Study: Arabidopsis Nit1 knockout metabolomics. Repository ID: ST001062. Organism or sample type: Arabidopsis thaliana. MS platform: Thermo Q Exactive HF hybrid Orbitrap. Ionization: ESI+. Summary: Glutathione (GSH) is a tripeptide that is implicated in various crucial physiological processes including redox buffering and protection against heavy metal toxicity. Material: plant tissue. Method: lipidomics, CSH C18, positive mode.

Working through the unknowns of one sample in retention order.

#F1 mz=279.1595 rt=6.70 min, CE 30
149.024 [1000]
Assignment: Tentatively Dibutyl phthalate, CCCCOC(=O)c1ccccc1C(=O)OCCCC or a related isomer (C16H22O4, [M+H]+). Likely class: Benzene and substituted derivatives.
Structure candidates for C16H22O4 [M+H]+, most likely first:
- 48% Dibutyl phthalate, CCCCOC(=O)c1ccccc1C(=O)OCCCC
- 7% Diisobutyl phthalate, CC(C)COC(=O)c1ccccc1C(=O)OCC(C)C
- 5% Octyl hydrogen phthalate, CCCCCCCCOC(=O)c1ccccc1C(=O)O
- 4% MEHP, CCCCC(CC)COC(=O)c1ccccc1C(=O)O
- 36% none of these
Peak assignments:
- 149.024 C8H5O3+

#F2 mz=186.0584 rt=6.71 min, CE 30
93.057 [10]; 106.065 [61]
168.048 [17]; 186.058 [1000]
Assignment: Ion formula probably C8H12NO2S+. This spectrum alone may not be enough to confirm it.
Peak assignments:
- 93.057 C6H7N+•
- 106.065 C7H8N+ (loss of CH4O2S)
- 168.048 C8H10NOS+ (loss of H2O)
- 186.058 C8H12NO2S+ (precursor)

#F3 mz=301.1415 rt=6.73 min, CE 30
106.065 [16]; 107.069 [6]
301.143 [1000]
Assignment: Composition C16H22NaO4+; not identified further. This ion alone may not settle the call.

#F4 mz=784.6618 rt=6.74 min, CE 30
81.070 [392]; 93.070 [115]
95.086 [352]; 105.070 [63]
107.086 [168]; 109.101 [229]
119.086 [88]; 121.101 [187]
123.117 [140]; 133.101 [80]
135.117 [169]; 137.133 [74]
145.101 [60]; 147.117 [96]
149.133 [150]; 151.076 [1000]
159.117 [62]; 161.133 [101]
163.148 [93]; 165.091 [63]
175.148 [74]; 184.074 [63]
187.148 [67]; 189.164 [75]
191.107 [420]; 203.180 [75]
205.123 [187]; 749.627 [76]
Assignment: Ion formula probably C53H86NO3+.
Peak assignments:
- 81.070 C6H9+
- 93.070 C7H9+
- 95.086 C7H11+
- 105.070 C8H9+
- 107.086 C8H11+
- 109.101 C8H13+
- 119.086 C9H11+
- 121.101 C9H13+
- 123.117 C9H15+
- 133.101 C10H13+
- 135.117 C10H15+
- 137.133 C10H17+
- 145.101 C11H13+
- 147.117 C11H15+
- 149.133 C11H17+
- 151.076 C9H11O2+
- 159.117 C12H15+
- 161.133 C12H17+
- 163.148 C12H19+
- 165.091 C10H13O2+
- 175.148 C13H19+
- 187.148 C14H19+
- 189.164 C14H21+
- 191.107 C12H15O2+
- 203.180 C15H23+
- 205.123 C13H17O2+

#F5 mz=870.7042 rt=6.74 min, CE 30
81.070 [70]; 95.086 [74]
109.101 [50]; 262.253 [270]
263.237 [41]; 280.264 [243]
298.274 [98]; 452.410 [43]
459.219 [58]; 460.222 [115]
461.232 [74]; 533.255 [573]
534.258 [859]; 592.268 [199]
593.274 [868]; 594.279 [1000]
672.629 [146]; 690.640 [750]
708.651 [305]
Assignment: Composition C50H96NO10+; not identified further. Some main peaks are unassigned, so the spectrum may be mixed.

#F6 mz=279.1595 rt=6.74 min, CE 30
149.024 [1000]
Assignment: Tentatively Dibutyl phthalate, CCCCOC(=O)c1ccccc1C(=O)OCCCC or a related isomer (C16H22O4, [M+H]+). Likely class: Benzene and substituted derivatives.
Structure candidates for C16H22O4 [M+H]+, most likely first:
- 47% Dibutyl phthalate, CCCCOC(=O)c1ccccc1C(=O)OCCCC
- 6% Diisobutyl phthalate, CC(C)COC(=O)c1ccccc1C(=O)OCC(C)C
- 5% Octyl hydrogen phthalate, CCCCCCCCOC(=O)c1ccccc1C(=O)O
- 42% none of these
Peak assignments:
- 149.024 C8H5O3+

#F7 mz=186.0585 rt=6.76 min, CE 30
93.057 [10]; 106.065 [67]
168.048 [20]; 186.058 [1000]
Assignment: Ion formula probably C8H12NO2S+. This spectrum alone may not be enough to confirm it.
Peak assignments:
- 93.057 C6H7N+•
- 106.065 C7H8N+ (loss of CH4O2S)
- 168.048 C8H10NOS+ (loss of H2O)
- 186.058 C8H12NO2S+ (precursor)

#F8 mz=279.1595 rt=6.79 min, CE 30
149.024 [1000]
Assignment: Tentatively Dibutyl phthalate, CCCCOC(=O)c1ccccc1C(=O)OCCCC or a related isomer (C16H22O4, [M+H]+). Likely class: Benzene and substituted derivatives.
Structure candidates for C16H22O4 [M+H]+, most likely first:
- 48% Dibutyl phthalate, CCCCOC(=O)c1ccccc1C(=O)OCCCC
- 8% Diisobutyl phthalate, CC(C)COC(=O)c1ccccc1C(=O)OCC(C)C
- 5% Octyl hydrogen phthalate, CCCCCCCCOC(=O)c1ccccc1C(=O)O
- 4% MEHP, CCCCC(CC)COC(=O)c1ccccc1C(=O)O
- 35% none of these
Peak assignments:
- 149.024 C8H5O3+

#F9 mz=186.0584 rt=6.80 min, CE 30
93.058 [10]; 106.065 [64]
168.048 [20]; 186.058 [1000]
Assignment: Ion formula probably C8H12NO2S+. This spectrum alone may not be enough to confirm it.
Peak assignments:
- 93.058 C6H7N+•
- 106.065 C7H8N+ (loss of CH4O2S)
- 168.048 C8H10NOS+ (loss of H2O)
- 186.058 C8H12NO2S+ (precursor)

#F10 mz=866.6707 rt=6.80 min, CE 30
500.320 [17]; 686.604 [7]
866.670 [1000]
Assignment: Likely formula C48H93NO10 ([M+Na]+, ion C48H93NNaO10+). Likely class: Sphingolipids.
Peak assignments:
- 500.320 C24H47NNaO8+
- 866.670 C48H93NNaO10+ (precursor)

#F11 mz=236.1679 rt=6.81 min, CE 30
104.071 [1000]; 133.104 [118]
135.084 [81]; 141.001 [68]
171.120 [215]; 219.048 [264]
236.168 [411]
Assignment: Tentative formulas, best first: C11H26NO2S+ 0.78. If right, neutral C11H25NO2S, [M+H]+. Under C11H26NO2S+: assigned ions: 171.120 C10H19S+, 135.084 C6H15OS+, 133.104 C7H17S+, 104.071 C4H10NO2+.

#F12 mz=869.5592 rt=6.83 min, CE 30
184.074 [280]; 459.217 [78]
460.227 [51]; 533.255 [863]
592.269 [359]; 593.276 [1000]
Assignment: Ion formula probably C55H73N4O5+.
Structure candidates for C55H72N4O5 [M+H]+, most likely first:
- 13% C=Cc1c(C)c2cc3nc(c4c5[nH]c(cc6nc(cc1[nH]2)C(C)=C6CC)c(C)c5C(=O)C4C(=O)OC)C(CCC(=O)OCC=C(C)CCC=C(C)CCCC(C)CCCC(C)C)C3C (in silico)
- 87% none of these
Peak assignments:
- 184.074 C9H12O4+•
- 460.227 C32H30NO2+
- 533.255 C33H33N4O3+
- 592.269 C35H36N4O5+•
- 593.276 C35H37N4O5+

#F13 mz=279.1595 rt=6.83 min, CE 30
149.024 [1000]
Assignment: Tentatively Dibutyl phthalate, CCCCOC(=O)c1ccccc1C(=O)OCCCC or a related isomer (C16H22O4, [M+H]+). Likely class: Benzene and substituted derivatives.
Structure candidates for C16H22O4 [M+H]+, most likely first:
- 48% Dibutyl phthalate, CCCCOC(=O)c1ccccc1C(=O)OCCCC
- 8% Diisobutyl phthalate, CC(C)COC(=O)c1ccccc1C(=O)OCC(C)C
- 5% Octyl hydrogen phthalate, CCCCCCCCOC(=O)c1ccccc1C(=O)O
- 4% MEHP, CCCCC(CC)COC(=O)c1ccccc1C(=O)O
- 35% none of these
Peak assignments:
- 149.024 C8H5O3+

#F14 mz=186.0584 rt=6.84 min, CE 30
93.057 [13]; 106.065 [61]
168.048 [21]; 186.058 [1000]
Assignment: Ion formula probably C8H12NO2S+. This spectrum alone may not be enough to confirm it.
Peak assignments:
- 93.057 C6H7N+•
- 106.065 C7H8N+ (loss of CH4O2S)
- 168.048 C8H10NOS+ (loss of H2O)
- 186.058 C8H12NO2S+ (precursor)

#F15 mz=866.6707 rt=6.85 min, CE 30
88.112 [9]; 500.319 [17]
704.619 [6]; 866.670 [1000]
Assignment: Likely formula C48H93NO10 ([M+Na]+, ion C48H93NNaO10+). Likely class: Sphingolipids. This scan alone may not settle the call.
Peak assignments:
- 88.112 C5H14N+
- 500.319 C24H47NNaO8+
- 866.670 C48H93NNaO10+ (precursor)

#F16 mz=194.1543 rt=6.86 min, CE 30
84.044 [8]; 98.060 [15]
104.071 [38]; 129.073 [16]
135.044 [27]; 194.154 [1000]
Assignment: Ion formula probably C12H20NO+. This spectrum alone may not be enough to confirm it.

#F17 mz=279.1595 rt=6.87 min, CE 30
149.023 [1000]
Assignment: Tentatively Dibutyl phthalate, CCCCOC(=O)c1ccccc1C(=O)OCCCC or a related isomer (C16H22O4, [M+H]+). Likely class: Benzene and substituted derivatives.
Structure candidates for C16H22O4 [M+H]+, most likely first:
- 48% Dibutyl phthalate, CCCCOC(=O)c1ccccc1C(=O)OCCCC
- 7% Diisobutyl phthalate, CC(C)COC(=O)c1ccccc1C(=O)OCC(C)C
- 5% Octyl hydrogen phthalate, CCCCCCCCOC(=O)c1ccccc1C(=O)O
- 4% MEHP, CCCCC(CC)COC(=O)c1ccccc1C(=O)O
- 36% none of these
Peak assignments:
- 149.023 C8H5O3+

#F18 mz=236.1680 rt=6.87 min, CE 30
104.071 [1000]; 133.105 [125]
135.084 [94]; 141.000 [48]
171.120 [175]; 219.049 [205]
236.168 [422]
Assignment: Tentative formulas, best first: C11H26NO2S+ 0.79. If right, neutral C11H25NO2S, [M+H]+. Under C11H26NO2S+: peaks explained: 171.120 C10H19S+, 135.084 C6H15OS+, 133.105 C7H17S+, 104.071 C4H10NO2+.

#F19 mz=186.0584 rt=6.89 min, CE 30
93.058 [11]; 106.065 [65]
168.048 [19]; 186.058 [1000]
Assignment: Ion formula probably C8H12NO2S+. This spectrum alone may not be enough to confirm it.
Peak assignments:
- 93.058 C6H7N+•
- 106.065 C7H8N+ (loss of CH4O2S)
- 168.048 C8H10NOS+ (loss of H2O)
- 186.058 C8H12NO2S+ (precursor)
